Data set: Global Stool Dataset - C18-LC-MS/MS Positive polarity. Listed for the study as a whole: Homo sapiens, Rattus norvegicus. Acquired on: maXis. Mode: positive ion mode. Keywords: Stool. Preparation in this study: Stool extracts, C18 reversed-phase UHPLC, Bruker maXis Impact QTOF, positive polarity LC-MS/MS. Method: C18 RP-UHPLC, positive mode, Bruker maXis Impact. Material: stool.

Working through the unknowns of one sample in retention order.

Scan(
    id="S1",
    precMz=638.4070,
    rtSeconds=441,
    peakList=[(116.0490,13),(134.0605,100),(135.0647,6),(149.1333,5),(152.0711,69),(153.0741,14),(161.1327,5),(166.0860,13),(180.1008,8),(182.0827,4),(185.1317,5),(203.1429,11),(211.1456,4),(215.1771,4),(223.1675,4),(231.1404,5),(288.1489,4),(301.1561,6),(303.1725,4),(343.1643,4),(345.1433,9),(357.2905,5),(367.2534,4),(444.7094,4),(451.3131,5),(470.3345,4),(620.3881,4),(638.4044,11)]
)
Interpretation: Candidate ion formulas, none certain: C31H61NO10P+ (score 0.20, explains 100%).

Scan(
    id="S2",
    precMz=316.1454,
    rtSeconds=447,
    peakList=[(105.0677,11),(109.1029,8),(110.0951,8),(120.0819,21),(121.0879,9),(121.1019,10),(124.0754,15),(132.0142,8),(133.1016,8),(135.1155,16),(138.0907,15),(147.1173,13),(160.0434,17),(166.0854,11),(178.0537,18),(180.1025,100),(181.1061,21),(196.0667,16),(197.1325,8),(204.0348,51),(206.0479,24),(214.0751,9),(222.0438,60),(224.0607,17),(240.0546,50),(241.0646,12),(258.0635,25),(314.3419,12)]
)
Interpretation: Probably not a sample metabolite as such: calcium adduct ion, CaC13H26NO5+.

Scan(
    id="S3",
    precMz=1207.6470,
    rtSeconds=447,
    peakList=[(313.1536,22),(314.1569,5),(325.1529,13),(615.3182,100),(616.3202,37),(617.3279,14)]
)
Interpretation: Ion formula C66H88N8NaO12+; adduct and structure open. Much of the strong signal is not assigned to this ion.

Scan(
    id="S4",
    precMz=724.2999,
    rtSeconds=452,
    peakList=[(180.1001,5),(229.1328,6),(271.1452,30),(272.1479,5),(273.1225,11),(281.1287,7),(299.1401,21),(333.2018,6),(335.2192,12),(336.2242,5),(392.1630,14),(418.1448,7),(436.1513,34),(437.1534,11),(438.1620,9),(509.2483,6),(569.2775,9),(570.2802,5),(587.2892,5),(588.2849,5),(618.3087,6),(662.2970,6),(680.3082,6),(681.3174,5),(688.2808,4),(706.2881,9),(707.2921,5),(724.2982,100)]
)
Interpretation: Neutral losses: H2O to 706.2881, 2 H2O to 688.2808, CO2 to 680.3082. Candidate ion formulas, none certain: C31H51NO16P+ (score 0.89, explains 100%). The first would be C31H50NO16P as [M+H]+. Assuming C31H51NO16P+: peaks explained: 706.2881 C31H49NO15P+, 438.1620 C17H28NO12+, 418.1448 C14H29NO11P+, 335.2192 C20H31O4+, 281.1287 C15H22O3P+, 273.1225 C13H22O4P+, 180.1001 C10H14NO2+.

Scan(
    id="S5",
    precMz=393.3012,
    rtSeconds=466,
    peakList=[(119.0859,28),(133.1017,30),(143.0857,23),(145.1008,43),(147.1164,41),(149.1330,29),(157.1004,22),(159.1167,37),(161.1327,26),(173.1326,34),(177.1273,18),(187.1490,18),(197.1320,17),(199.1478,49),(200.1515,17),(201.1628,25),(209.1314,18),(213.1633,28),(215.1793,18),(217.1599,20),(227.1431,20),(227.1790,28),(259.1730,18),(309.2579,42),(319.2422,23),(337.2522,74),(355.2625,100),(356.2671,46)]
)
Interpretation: Ion formula C24H41O4+; adduct and structure open. Class: Steroids and steroid derivatives.
Peaks: 309.2579: C23H33+ loss of CH8O4 | 217.1599: C15H21O+ loss of C9H20O3 | 215.1793: C16H23+ loss of C8H18O4 | 213.1633: C16H21+ loss of C8H20O4 | 209.1314: C16H17+ loss of C8H24O4 | 201.1628: C15H21+ loss of C9H20O4 | 199.1478: C15H19+ loss of C9H22O4 | 197.1320: C15H17+ loss of C9H24O4 | 187.1490: C14H19+ | 177.1273: C12H17O+ | 173.1326: C13H17+ | 161.1327: C12H17+ | 159.1167: C12H15+ | 157.1004: C12H13+ | 149.1330: C11H17+ | 147.1164: C11H15+ | 145.1008: C11H13+ | 143.0857: C11H11+ | 133.1017: C10H13+ | 119.0859: C9H11+

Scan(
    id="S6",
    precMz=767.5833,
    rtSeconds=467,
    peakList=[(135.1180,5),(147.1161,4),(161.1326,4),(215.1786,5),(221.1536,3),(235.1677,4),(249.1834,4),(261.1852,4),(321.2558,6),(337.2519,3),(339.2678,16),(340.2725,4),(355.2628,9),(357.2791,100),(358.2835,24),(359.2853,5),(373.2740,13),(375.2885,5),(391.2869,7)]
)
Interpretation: [M+H]+ of C48H78O7; a weak lead is CC(CCC(=O)OC1CCC2(C)C(CCC3C2CC(O)C2(C)C(C(C)CCC(=O)O)CCC32)C1)C1CCC2C3CCC4CC(O)CCC4(C)C3CC(O)C12C or something close to it. Class: Steroids and steroid derivatives.
Chance of each structure for C48H78O7 [M+H]+: CC(CCC(=O)OC1CCC2(C)C(C1)CC(O)C1C2CCC2(C)C(C(C)CCC(=O)O)CCC12)C1CCC2C3C(O)CC4CC(O)CCC4(C)C3CCC12C, p=0.12 | CC(CCC(=O)OC1CCC2(C)C(CCC3C2CC(O)C2(C)C(C(C)CCC(=O)O)CCC32)C1)C1CCC2C3CCC4CC(O)CCC4(C)C3CC(O)C12C, p=0.08 | CC(CCC(=O)O)C1CCC2C3C(O)CC4CC(OC(=O)CCC(C)C5CCC6C7CCC8CC(O)CCC8(C)C7CC(O)C56C)CCC4(C)C3CCC12C, p=0.03 | CC(CCC(=O)OC1CCC2(C)C(C1)CC(O)C1C2CCC2(C)C(C(C)CCC(=O)O)CCC12)C1CCC2C3CC(O)C4CC(O)CCC4(C)C3CCC12C, p=0.03 | CC(CCC(=O)OC1CC2CC(O)CCC2(C)C2CCC3(C)C(C(C)CCC(=O)O)CCC3C12)C1CCC2C3C(O)CC4CC(O)CCC4(C)C3CCC12C, p=0.03 | other, p=0.71
Peaks: 391.2869: C24H39O4+ | 375.2885: C24H39O3+ | 373.2740: C24H37O3+ | 357.2791: C24H37O2+ | 355.2628: C24H35O2+ | 339.2678: C24H35O+ | 321.2558: C24H33+ | 261.1852: C17H25O2+ | 235.1677: C15H23O2+ | 215.1786: C16H23+ | 147.1161: C11H15+ | 135.1180: C10H15+

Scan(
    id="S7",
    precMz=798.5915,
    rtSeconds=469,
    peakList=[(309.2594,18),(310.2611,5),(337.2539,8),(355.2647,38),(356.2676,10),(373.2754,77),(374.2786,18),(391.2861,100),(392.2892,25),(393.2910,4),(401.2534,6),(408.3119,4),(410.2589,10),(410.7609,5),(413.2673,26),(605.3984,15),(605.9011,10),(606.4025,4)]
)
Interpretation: Best ion formula, uncertain: C48H80NO8+. Another ion of the same compound would help confirm this.
Peaks: 605.3984: C35H57O8+ loss of C13H23N | 413.2673: C26H37O4+ | 401.2534: C21H37O7+ | 391.2861: C24H39O4+ | 373.2754: C24H37O3+ | 355.2647: C24H35O2+ | 337.2539: C24H33O+ | 309.2594: C23H33+

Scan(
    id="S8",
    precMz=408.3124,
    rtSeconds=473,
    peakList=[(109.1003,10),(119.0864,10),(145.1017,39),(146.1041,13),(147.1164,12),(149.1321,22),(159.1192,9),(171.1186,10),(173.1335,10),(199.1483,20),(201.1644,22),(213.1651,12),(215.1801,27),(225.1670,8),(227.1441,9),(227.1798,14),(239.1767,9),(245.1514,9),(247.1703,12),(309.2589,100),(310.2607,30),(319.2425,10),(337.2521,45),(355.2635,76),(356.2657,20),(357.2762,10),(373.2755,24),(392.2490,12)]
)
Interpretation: Tentatively 12-Ketolithocholic acid, CC(CCC(=O)O)C1CCC2C3CCC4CC(O)CCC4(C)C3CC(=O)C12C (C24H38O4, [M+NH4]+). Class: Steroids and steroid derivatives.
Chance of each structure for C24H38O4 [M+NH4]+: 12-Ketolithocholic acid, CC(CCC(=O)O)C1CCC2C3CCC4CC(O)CCC4(C)C3CC(=O)C12C, p=0.57 | 7beta-Hydroxy-12-oxo-5beta-cholan-24-oic Acid, CC(CCC(=O)O)C1CCC2C3C(O)CC4CCCCC4(C)C3CC(=O)C12C, p=0.06 | 7alpha-hydroxy-3-oxo-5beta-cholan-24-oate, CC(CCC(=O)O)C1CCC2C3C(O)CC4CC(=O)CCC4(C)C3CCC12C, p=0.06 | other, p=0.31
Peaks: 373.2755: C24H37O3+ loss of H2O + NH3 | 355.2635: C24H35O2+ loss of 2 H2O + NH3 | 337.2521: C24H33O+ loss of H9NO3 | 319.2425: C24H31+ loss of H11NO4 | 309.2589: C23H33+ loss of CH9NO4 | 247.1703: C16H23O2+ loss of C8H19NO2 | 215.1801: C16H23+ loss of C8H19NO4 | 213.1651: C16H21+ loss of C8H21NO4 | 201.1644: C15H21+ | 199.1483: C15H19+ | 173.1335: C13H17+ | 171.1186: C13H15+ | 149.1321: C11H17+ | 147.1164: C11H15+ | 145.1017: C11H13+ | 119.0864: C9H11+ | 109.1003: C8H13+

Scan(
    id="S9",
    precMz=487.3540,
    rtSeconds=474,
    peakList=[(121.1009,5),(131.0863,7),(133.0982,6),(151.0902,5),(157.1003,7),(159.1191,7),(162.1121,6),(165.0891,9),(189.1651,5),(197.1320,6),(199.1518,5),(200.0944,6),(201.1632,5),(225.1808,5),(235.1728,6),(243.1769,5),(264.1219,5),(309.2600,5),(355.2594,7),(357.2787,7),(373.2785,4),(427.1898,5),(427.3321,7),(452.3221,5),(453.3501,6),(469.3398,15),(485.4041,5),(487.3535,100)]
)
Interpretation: Best ion formula, uncertain: C29H47N2O4+. This scan alone may not settle the call.
Peaks: 487.3535: C29H47N2O4+ (precursor) | 469.3398: C29H45N2O3+ loss of H2O | 427.3321: C27H43N2O2+ loss of C2H4O2 | 309.2600: C23H33+ loss of C6H14N2O4 | 264.1219: C14H18NO4+ | 243.1769: C17H23O+ | 201.1632: C15H21+ | 197.1320: C15H17+ | 189.1651: C14H21+ | 162.1121: C7H16NO3+ | 157.1003: C12H13+ | 133.0982: C5H13N2O2+ | 131.0863: C10H11+ | 121.1009: C9H13+

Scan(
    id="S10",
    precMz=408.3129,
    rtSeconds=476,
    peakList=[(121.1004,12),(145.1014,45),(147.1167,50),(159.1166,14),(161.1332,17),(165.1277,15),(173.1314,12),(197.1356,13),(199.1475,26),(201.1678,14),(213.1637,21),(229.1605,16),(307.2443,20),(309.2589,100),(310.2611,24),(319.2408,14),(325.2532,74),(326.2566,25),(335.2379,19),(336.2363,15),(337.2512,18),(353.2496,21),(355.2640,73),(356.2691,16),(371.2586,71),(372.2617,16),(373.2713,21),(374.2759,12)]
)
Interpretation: [M+NH4]+ of C24H38O4; probably 12-Ketolithocholic acid, CC(CCC(=O)O)C1CCC2C3CCC4CC(O)CCC4(C)C3CC(=O)C12C or a near isomer. Class: Steroids and steroid derivatives.
Chance of each structure for C24H38O4 [M+NH4]+: 12-Ketolithocholic acid, CC(CCC(=O)O)C1CCC2C3CCC4CC(O)CCC4(C)C3CC(=O)C12C, p=0.39 | 7alpha-hydroxy-3-oxo-5beta-cholan-24-oate, CC(CCC(=O)O)C1CCC2C3C(O)CC4CC(=O)CCC4(C)C3CCC12C, p=0.08 | 7beta-Hydroxy-12-oxo-5beta-cholan-24-oic Acid, CC(CCC(=O)O)C1CCC2C3C(O)CC4CCCCC4(C)C3CC(=O)C12C, p=0.05 | CC(CCC(=O)O)C1CCC2C3CC(=O)C4CC(O)CCC4(C)C3CCC12C, p=0.03 | other, p=0.45
Peaks: 373.2713: C24H37O3+ loss of H2O + NH3 | 355.2640: C24H35O2+ loss of 2 H2O + NH3 | 337.2512: C24H33O+ loss of H9NO3 | 325.2532: C23H33O+ loss of CH9NO3 | 319.2408: C24H31+ loss of H11NO4 | 309.2589: C23H33+ loss of CH9NO4 | 307.2443: C23H31+ loss of CH11NO4 | 213.1637: C16H21+ loss of C8H21NO4 | 199.1475: C15H19+ | 173.1314: C13H17+ | 165.1277: C11H17O+ | 161.1332: C12H17+ | 159.1166: C12H15+ | 147.1167: C11H15+ | 145.1014: C11H13+ | 121.1004: C9H13+

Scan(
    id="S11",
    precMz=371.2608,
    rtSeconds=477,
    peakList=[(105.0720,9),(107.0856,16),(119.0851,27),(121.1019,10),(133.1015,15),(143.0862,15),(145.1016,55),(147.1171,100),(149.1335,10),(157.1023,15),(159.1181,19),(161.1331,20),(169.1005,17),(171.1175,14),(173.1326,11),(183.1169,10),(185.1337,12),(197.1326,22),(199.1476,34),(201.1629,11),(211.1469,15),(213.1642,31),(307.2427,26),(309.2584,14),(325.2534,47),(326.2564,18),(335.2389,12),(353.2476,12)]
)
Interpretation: Ion formula C24H35O3+; adduct and structure open. This scan alone may not settle the call.
Peaks: 353.2476: C24H33O2+ loss of H2O | 335.2389: C24H31O+ loss of 2 H2O | 325.2534: C23H33O+ loss of CH2O2 | 309.2584: C23H33+ loss of CH2O3 | 307.2427: C23H31+ loss of CH2O2 + H2O | 213.1642: C16H21+ loss of C8H14O3 | 211.1469: C16H19+ loss of C8H16O3 | 201.1629: C15H21+ loss of C9H14O3 | 199.1476: C15H19+ loss of C9H16O3 | 197.1326: C15H17+ loss of C9H18O3 | 185.1337: C14H17+ loss of C10H18O3 | 183.1169: C14H15+ loss of C10H20O3 | 173.1326: C13H17+ loss of C11H18O3 | 171.1175: C13H15+ | 169.1005: C13H13+ | 161.1331: C12H17+ | 159.1181: C12H15+ | 157.1023: C12H13+ | 149.1335: C11H17+ | 147.1171: C11H15+ | 145.1016: C11H13+ | 143.0862: C11H11+ | 133.1015: C10H13+ | 121.1019: C9H13+ | 119.0851: C9H11+ | 107.0856: C8H11+

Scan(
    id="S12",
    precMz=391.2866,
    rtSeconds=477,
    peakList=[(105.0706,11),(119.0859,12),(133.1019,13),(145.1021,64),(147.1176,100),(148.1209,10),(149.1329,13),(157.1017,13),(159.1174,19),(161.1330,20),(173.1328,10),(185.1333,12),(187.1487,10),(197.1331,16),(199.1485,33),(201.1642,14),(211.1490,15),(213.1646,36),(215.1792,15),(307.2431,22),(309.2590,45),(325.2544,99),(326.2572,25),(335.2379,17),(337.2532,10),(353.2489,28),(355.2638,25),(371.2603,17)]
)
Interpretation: Ion formula C24H39O4+; adduct and structure open. Class: Steroids and steroid derivatives. This scan alone may not settle the call.
Peaks: 355.2638: C24H35O2+ loss of 2 H2O | 337.2532: C24H33O+ loss of 3 H2O | 325.2544: C23H33O+ loss of CH6O3 | 309.2590: C23H33+ loss of CH6O4 | 307.2431: C23H31+ loss of CH8O4 | 215.1792: C16H23+ loss of C8H16O4 | 213.1646: C16H21+ loss of C8H18O4 | 211.1490: C16H19+ loss of C8H20O4 | 201.1642: C15H21+ loss of C9H18O4 | 199.1485: C15H19+ loss of C9H20O4 | 197.1331: C15H17+ loss of C9H22O4 | 187.1487: C14H19+ | 185.1333: C14H17+ | 173.1328: C13H17+ | 161.1330: C12H17+ | 159.1174: C12H15+ | 157.1017: C12H13+ | 149.1329: C11H17+ | 147.1176: C11H15+ | 145.1021: C11H13+ | 133.1019: C10H13+ | 119.0859: C9H11+ | 105.0706: C8H9+

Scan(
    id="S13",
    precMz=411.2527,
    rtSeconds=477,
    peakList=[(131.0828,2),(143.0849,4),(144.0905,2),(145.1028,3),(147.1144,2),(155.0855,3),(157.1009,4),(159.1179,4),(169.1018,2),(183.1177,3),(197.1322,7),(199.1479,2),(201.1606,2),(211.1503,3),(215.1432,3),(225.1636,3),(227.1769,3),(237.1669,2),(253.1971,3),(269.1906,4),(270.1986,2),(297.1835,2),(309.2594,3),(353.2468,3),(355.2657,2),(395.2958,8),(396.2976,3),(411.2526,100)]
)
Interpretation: Best ion formula, uncertain: C24H36NaO4+. This scan alone may not settle the call.
Peaks: 411.2526: C24H36NaO4+ (precursor) | 309.2594: C23H33+ loss of CH3NaO4 | 253.1971: C19H25+ loss of C5H11NaO4 | 211.1503: C16H19+ | 183.1177: C14H15+ | 169.1018: C13H13+ | 159.1179: C12H15+ | 157.1009: C12H13+ | 155.0855: C12H11+ | 145.1028: C11H13+

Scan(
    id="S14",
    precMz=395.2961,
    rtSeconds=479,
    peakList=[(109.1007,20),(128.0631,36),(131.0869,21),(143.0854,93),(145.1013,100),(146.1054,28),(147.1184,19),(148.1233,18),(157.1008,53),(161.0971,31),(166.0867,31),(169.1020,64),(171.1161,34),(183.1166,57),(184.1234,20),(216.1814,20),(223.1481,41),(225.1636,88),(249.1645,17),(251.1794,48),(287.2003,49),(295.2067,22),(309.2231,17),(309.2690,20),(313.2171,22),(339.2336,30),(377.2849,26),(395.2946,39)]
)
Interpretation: Neutral losses: H2O to 377.2849, C4H8 to 339.2336. Candidate ion formulas, none certain: C27H39O2+ (score 0.86, explains 92%). Assuming C27H39O2+: fragment formulas: 377.2849 C27H37O+, 339.2336 C23H31O2+, 313.2171 C21H29O2+, 309.2231 C22H29O+, 295.2067 C21H27O+, 287.2003 C19H27O2+, 251.1794 C19H23+, 249.1645 C19H21+, 225.1636 C17H21+, 223.1481 C17H19+, 183.1166 C14H15+, 171.1161 C13H15+, 169.1020 C13H13+, 161.0971 C11H13O+, 157.1008 C12H13+, 147.1184 C11H15+, 145.1013 C11H13+, 143.0854 C11H11+, 131.0869 C10H11+, 109.1007 C8H13+.

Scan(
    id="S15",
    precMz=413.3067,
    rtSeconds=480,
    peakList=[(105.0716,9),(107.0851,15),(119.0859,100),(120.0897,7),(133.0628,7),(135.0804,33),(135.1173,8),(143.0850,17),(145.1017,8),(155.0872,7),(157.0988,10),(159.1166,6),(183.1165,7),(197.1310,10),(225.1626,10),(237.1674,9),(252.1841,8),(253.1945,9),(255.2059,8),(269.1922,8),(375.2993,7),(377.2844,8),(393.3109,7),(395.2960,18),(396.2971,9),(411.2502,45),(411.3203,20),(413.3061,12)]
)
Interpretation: Best ion formula, uncertain: C27H41O3+.
Chance of each structure for C27H40O3 [M+H]+: Calcipotriol, C=C1C(=CC=C2CCCC3(C)C2CCC3C(C)C=CC(O)C2CC2)CC(O)CC1O, p=0.30 | C=C1C(O)CC(=CC=C2CCCC3(C)C2CCC3C(C)CCC(=O)C=CC)CC1O, p=0.13 | C=C1C(=CC=C2CCCC3(C)C2CCC3C(C)CC#CC(C)(C)O)CC(O)CC1O, p=0.08 | C=C1C(=CC=C2CCCC3(C)C2CCC3C(C)C=C=CC(C)(C)O)CC(O)CC1O, p=0.06 | C=C1C(=CC=C2CCCC3(C)C2CCC3C(C)CCC(=O)C=CC)CC(O)CC1O, p=0.04 | other, p=0.39
Peaks: 413.3061: C27H41O3+ (precursor) | 395.2960: C27H39O2+ loss of H2O | 377.2844: C27H37O+ loss of 2 H2O | 269.1922: C19H25O+ loss of C8H16O2 | 253.1945: C19H25+ loss of C8H16O3 | 225.1626: C17H21+ loss of C10H20O3 | 197.1310: C15H17+ | 183.1165: C14H15+ | 159.1166: C12H15+ | 155.0872: C12H11+ | 145.1017: C11H13+ | 143.0850: C11H11+ | 135.1173: C10H15+ | 135.0804: C9H11O+ | 119.0859: C9H11+ | 107.0851: C8H11+ | 105.0716: C8H9+

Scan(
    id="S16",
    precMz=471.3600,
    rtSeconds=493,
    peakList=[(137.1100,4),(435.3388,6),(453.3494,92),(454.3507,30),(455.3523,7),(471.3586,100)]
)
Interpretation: Best ion formula, uncertain: C29H47N2O3+. This scan alone may not settle the call.
Peaks: 471.3586: C29H47N2O3+ (precursor) | 453.3494: C29H45N2O2+ loss of H2O | 435.3388: C29H43N2O+ loss of 2 H2O

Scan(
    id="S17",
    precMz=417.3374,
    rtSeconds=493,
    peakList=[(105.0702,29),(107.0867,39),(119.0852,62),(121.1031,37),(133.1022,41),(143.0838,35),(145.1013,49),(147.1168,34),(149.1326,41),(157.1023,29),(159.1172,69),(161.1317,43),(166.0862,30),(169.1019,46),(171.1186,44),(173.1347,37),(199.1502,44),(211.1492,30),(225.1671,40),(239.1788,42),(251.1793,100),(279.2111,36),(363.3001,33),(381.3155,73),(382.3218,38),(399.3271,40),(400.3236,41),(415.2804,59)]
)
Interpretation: Ion formula C27H45O3+; adduct and structure open.
Chance of each structure: Calcitriol, C=C1C(=CC=C2CCCC3(C)C2CCC3C(C)CCCC(C)(C)O)CC(O)CC1O as [M+H]+, p=0.11 | 5beta-Bufol, CC(CCCC(C)(O)CO)C1CCC2C3C(O)CC4CC(O)CCC4(C)C3CC(O)C12C as [M+H-2H2O]+, p=0.03 | 1alpha,25-Dihydroxy-previtamin D3, CC1=C(C=CC2=CCCC3(C)C2CCC3C(C)CCCC(C)(C)O)CC(O)CC1O as [M+H]+, p=0.03 | other, p=0.83
Peaks: 399.3271: C27H43O2+ loss of H2O | 381.3155: C27H41O+ loss of 2 H2O | 211.1492: C16H19+ | 199.1502: C15H19+ | 171.1186: C13H15+ | 169.1019: C13H13+ | 161.1317: C12H17+ | 159.1172: C12H15+ | 157.1023: C12H13+ | 149.1326: C11H17+ | 147.1168: C11H15+ | 145.1013: C11H13+ | 143.0838: C11H11+ | 133.1022: C10H13+ | 121.1031: C9H13+ | 119.0852: C9H11+ | 107.0867: C8H11+ | 105.0702: C8H9+

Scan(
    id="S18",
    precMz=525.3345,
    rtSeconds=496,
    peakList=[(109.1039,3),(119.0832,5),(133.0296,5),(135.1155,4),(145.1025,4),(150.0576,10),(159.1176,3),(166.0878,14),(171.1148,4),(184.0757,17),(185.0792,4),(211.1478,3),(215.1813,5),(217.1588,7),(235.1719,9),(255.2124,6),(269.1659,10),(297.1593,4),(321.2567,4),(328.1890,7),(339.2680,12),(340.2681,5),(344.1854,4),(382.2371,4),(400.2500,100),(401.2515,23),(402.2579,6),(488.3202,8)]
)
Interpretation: Candidate ion formulas, none certain: C31H45N2O5+ (score 0.09, explains 95%).

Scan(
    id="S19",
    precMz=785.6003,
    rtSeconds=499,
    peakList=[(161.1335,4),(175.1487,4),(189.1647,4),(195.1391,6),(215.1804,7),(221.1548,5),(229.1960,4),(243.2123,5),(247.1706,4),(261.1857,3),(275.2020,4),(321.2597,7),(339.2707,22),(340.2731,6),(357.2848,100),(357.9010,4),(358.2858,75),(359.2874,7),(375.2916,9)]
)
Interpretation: Ion formula C48H81O8+; adduct and structure open. Much of the strong signal is not assigned to this ion.
